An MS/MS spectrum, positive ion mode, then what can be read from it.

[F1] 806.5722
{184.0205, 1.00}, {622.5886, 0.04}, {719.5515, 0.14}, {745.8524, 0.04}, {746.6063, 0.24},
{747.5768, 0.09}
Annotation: Ion formula probably C46H81NO8P+. A better scan would help confirm this. RT 18.2 min.

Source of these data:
Sample origin: Homo sapiens
Acquired on: LTQ Orbitrap Velos
Preparation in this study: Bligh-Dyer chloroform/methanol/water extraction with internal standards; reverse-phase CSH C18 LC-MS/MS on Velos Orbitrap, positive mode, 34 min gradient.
Sample metadata: treatment: viral protein NSP10 plasmid; time: 48 h; strain: HEK293T; material: cells
Title: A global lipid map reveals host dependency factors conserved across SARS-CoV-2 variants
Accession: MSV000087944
